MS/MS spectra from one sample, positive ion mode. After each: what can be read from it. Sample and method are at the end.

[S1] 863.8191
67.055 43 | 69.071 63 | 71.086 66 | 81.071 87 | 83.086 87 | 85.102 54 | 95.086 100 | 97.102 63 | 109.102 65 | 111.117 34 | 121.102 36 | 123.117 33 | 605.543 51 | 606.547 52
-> Small ions: 111.117 C8H15+, 109.102 C8H13+, 97.102 C7H13+, 95.086 C7H11+, 85.102 C6H13+, 83.086 C6H11+, 81.071 C6H9+, 71.086 C5H11+, 69.071 C5H9+, 67.055 C5H7+. No formula scored well. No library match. Retention 1366 s. Collision energy 27.5.

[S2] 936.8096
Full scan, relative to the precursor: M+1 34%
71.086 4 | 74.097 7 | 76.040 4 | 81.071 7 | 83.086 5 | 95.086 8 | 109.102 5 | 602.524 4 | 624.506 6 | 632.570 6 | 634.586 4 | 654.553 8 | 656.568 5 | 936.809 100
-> Ion formula probably C59H108NaO6+. Likely class: Glycerolipids. What was isolated is the M+1 isotope of that ion. Retention 1368 s. Collision energy 27.5.

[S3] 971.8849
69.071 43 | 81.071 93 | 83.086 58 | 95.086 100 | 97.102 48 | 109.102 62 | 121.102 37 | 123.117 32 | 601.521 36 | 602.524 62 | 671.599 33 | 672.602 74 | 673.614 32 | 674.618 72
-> Ion formula probably C62H116NO6+. Retention 1371 s. Collision energy 27.5.

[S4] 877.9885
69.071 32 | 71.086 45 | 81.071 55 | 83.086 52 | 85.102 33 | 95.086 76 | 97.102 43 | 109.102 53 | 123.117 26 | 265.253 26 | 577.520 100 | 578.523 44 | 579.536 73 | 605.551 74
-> Small ions: 109.102 C8H13+, 97.102 C7H13+, 95.086 C7H11+, 85.102 C6H13+, 83.086 C6H11+, 81.071 C6H9+, 71.086 C5H11+, 69.071 C5H9+. No formula scored well. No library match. The spectrum may be mixed. Retention 1373 s. Collision energy 27.5.

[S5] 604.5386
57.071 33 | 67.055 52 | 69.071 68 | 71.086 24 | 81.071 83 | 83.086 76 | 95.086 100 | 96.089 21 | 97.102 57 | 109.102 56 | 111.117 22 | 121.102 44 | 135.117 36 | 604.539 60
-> Small ions: 111.117 C8H15+, 109.102 C8H13+, 97.102 C7H13+, 95.086 C7H11+, 83.086 C6H11+, 81.071 C6H9+, 71.086 C5H11+, 69.071 C5H9+, 67.055 C5H7+. No formula scored well. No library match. Retention 1374 s. Collision energy 27.5.

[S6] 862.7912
67.055 21 = C5H7+ | 69.071 83 = C5H9+ | 71.086 65 = C5H11+ | 81.071 41 = C6H9+ | 83.086 100 = C6H11+ | 85.102 48 = C6H13+ | 95.086 50 = C7H11+ | 97.102 99 = C7H13+ | 109.102 31 = C8H13+ | 111.117 50 = C8H15+ | 123.117 17 | 563.541 26 = C37H71O3+ | 577.520 23 = C37H69O4+ | 589.557 18 = C39H73O3+
-> Ion C54H104NO6+, likely [M+NH4]+ of C54H100O6; structure open. Likely class: Glycerolipids. This scan alone may not settle the call. The spectrum may be mixed. Retention 1376 s. Collision energy 27.5.

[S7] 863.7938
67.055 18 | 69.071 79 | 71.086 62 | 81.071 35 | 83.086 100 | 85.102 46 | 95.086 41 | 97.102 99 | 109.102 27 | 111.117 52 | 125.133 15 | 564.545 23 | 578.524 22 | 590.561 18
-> Small ions: 125.133 C9H17+, 111.117 C8H15+, 109.102 C8H13+, 97.102 C7H13+, 95.086 C7H11+, 85.102 C6H13+, 83.086 C6H11+, 81.071 C6H9+, 71.086 C5H11+, 69.071 C5H9+, 67.055 C5H7+. No formula scored well. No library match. The spectrum may be mixed. Retention 1376 s. Collision energy 27.5.

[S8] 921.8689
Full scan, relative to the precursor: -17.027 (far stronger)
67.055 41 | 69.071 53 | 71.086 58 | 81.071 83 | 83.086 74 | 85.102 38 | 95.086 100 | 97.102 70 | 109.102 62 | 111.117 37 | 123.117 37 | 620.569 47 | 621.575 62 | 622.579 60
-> Small ions: 111.117 C8H15+, 109.102 C8H13+, 97.102 C7H13+, 95.086 C7H11+, 85.102 C6H13+, 83.086 C6H11+, 81.071 C6H9+, 71.086 C5H11+, 69.071 C5H9+, 67.055 C5H7+. No formula scored well. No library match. Retention 1379 s. Collision energy 27.5.

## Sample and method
Organism: Homo sapiens
Instrument: Thermo Q Exactive Orbitrap
Sample metadata: clinical group: healthy; material: adipose tissue; extract: hexane phase (neutral lipids); extraction phase: HEX; chromatography: Reversed phase; Thermo Accucore C18 (150 x 2.1mm,2.6um); sample source: Abdominal WAT
Study: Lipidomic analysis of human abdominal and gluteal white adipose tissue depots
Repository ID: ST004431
